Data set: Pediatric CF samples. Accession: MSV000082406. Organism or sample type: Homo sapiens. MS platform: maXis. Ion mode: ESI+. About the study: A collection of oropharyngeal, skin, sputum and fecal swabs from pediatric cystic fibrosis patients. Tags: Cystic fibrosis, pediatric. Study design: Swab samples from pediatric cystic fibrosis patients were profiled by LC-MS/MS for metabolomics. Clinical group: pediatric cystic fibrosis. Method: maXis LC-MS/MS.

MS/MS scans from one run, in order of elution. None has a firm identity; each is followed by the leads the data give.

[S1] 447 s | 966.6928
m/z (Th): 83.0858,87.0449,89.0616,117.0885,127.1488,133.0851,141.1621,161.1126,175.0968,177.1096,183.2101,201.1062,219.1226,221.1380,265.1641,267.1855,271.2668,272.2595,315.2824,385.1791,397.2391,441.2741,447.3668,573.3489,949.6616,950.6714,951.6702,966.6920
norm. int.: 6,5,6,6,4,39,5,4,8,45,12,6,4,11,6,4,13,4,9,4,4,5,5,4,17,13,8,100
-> By mass alone: 83.0858 C6H11+.

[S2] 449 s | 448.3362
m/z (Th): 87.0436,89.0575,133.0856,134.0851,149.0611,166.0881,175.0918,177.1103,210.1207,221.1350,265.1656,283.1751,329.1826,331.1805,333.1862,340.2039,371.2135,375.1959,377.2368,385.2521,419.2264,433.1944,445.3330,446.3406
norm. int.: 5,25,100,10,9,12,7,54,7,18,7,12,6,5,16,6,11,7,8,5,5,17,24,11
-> By mass alone: 133.0856 C6H13O3+, 87.0436 C4H7O2+.

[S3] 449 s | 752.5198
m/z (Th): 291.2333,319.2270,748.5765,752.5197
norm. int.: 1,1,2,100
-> Tentative composition C42H75NO8P+. This scan alone may not settle the call.

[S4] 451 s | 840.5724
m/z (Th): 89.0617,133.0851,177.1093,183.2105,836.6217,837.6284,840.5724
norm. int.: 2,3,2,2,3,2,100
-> Tentative composition C46H83NO10P+. This scan alone may not settle the call.

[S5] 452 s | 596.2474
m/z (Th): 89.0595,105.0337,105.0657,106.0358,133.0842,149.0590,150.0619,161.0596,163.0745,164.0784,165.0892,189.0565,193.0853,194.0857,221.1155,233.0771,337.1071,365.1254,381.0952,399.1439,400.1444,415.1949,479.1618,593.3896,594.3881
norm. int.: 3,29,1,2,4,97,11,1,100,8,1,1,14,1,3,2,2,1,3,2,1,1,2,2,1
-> Likely formula C32H34O10 ([M+NH4]+, ion C32H38NO10+). Confidence 0.90.
Fragment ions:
  105.0337 C7H5O+
  149.0590 C9H9O2+
  163.0745 C10H11O2+
  193.0853 C11H13O3+

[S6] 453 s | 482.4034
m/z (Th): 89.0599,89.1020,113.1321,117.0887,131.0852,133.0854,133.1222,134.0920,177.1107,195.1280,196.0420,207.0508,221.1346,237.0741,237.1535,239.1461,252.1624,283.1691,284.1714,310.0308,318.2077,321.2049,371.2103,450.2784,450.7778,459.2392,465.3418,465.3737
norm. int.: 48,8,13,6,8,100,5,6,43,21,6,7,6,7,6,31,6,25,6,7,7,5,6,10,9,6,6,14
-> Likely formula C25H52O7 ([M+NH4]+, ion C25H56NO7+). Likely class: Organooxygen compounds. This scan alone may not settle the call. Confidence 0.92.
Chance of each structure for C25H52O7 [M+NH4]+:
  CCCCCCCCCCCCCOCCOCCOCCOCCOCCOCCO (0.16)
  CC(C)CCCCCCCCCCOCCOCCOCCOCCOCCOCCO (0.12)
  none of these (0.72)
Fragment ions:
  113.1321 C8H17+
  131.0852 C10H11+
  133.1222 C7H17O2+

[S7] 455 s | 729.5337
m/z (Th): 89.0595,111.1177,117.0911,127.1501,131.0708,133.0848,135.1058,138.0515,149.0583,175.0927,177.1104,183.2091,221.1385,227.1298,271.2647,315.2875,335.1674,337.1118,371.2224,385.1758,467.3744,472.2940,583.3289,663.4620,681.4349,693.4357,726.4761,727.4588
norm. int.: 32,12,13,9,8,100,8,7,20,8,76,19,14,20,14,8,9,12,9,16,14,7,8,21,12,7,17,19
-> Likely formula C37H76O13 ([M+H]+, ion C37H77O13+).

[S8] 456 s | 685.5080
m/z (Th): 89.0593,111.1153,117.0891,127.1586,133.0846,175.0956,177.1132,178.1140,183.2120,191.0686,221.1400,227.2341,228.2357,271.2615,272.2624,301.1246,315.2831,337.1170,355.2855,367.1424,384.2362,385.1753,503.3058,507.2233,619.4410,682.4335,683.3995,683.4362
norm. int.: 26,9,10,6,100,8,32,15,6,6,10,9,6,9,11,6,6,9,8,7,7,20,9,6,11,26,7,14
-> Tentative composition C35H73O12+. This scan alone may not settle the call.

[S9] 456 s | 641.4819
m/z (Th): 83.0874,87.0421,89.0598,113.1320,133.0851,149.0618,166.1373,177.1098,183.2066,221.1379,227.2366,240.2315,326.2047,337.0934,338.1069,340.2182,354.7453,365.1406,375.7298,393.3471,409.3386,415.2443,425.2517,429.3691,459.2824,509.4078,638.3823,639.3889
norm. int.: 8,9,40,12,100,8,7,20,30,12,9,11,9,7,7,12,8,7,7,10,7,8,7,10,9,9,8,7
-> Likely formula C33H68O11 ([M+H]+, ion C33H69O11+). Likely class: Organooxygen compounds. Confidence 0.74.
Chance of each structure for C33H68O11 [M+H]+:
  C13-Alcohol-10-ethoxylate, CCCCCCCCCCCCCOCCOCCOCCOCCOCCOCCOCCOCCOCCOCCO (0.37)
  none of these (0.63)
Fragment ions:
  89.0598 C4H9O2+
  113.1320 C8H17+
  133.0851 C6H13O3+
  221.1379 C10H21O5+
  227.2366 C15H31O+

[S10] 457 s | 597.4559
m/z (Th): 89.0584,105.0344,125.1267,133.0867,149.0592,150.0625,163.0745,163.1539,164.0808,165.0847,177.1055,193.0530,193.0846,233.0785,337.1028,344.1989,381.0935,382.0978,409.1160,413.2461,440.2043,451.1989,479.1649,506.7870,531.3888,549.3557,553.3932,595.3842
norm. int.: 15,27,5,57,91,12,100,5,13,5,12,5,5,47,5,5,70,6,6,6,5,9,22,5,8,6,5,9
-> Tentative composition C31H65O10+. This scan alone may not settle the call.

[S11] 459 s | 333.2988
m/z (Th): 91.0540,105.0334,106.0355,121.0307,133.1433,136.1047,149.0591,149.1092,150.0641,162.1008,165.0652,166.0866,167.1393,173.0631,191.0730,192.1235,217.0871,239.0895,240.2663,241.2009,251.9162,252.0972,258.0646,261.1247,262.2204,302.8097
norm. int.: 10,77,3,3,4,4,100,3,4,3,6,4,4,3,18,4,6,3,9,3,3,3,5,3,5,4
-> Tentative composition C19H41O4+. This scan alone may not settle the call.

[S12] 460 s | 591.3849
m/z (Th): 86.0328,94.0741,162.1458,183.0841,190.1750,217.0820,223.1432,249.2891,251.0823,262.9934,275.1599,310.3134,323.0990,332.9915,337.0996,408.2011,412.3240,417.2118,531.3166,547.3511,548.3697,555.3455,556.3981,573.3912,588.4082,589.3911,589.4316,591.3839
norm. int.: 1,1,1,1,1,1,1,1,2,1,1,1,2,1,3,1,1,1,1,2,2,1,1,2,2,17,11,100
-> Tentative composition C29H60KO9+. Another ion of the same compound would help confirm this.

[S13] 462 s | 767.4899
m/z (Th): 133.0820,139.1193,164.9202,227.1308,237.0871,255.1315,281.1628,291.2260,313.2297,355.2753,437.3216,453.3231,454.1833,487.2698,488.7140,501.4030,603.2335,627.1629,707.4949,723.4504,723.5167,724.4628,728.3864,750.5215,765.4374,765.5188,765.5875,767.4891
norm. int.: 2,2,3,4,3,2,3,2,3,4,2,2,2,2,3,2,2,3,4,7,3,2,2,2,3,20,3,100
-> Tentative composition C37H76KO13+. Another ion of the same compound would help confirm this.

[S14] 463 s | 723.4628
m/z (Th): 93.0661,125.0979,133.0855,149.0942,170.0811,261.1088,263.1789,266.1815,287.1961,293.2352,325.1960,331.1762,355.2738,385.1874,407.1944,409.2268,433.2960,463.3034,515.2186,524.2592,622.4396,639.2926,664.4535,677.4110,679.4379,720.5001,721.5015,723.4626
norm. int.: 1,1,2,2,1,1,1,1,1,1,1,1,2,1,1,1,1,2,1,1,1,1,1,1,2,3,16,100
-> By mass alone: 170.0811 C8H12NO3+, 133.0855 C6H13O3+.

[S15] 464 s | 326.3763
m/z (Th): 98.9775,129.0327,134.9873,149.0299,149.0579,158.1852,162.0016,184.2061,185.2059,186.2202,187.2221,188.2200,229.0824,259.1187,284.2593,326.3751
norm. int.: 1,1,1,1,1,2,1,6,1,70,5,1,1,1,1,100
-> Formula candidates: C22H48N+ 0.64. If C22H48N+: peaks explained: 186.2202 C12H28N+, 184.2061 C12H26N+.

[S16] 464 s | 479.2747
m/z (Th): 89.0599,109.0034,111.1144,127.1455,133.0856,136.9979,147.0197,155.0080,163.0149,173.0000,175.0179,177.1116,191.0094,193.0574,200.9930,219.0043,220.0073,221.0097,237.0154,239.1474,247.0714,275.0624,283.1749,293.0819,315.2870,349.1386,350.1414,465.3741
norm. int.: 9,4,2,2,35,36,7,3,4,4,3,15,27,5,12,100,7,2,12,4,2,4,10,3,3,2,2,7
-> By mass alone: 133.0856 C6H13O3+, 89.0599 C4H9O2+.

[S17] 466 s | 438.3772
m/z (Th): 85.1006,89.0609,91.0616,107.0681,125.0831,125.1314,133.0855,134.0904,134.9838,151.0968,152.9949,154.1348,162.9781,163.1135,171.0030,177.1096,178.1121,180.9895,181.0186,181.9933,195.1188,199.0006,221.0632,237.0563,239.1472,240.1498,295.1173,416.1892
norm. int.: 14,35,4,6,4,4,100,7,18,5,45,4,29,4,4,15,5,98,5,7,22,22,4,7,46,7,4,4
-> Tentative composition C23H52NO6+. This scan alone may not settle the call.

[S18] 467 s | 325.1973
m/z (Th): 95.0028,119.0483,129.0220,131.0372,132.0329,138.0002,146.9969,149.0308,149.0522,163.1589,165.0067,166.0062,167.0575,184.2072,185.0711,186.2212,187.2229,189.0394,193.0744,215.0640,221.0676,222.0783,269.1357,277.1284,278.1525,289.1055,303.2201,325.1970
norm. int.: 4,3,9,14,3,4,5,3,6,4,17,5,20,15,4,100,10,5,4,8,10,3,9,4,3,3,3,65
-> Tentative composition C16H30NaO5+. Another ion of the same compound would help confirm this. Much of the strong signal is not assigned to this ion.

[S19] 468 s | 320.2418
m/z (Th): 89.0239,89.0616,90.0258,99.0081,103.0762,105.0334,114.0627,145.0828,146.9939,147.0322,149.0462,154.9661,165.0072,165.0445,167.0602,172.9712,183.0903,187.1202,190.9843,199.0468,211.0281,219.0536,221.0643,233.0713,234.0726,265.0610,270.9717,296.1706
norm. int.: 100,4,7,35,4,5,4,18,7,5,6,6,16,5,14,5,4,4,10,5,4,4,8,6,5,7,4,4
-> Tentative composition C16H34NO5+. Confidence 0.54.
Fragment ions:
  89.0239 C3H5O3+
  99.0081 C4H3O3+
  105.0334 C7H5O+
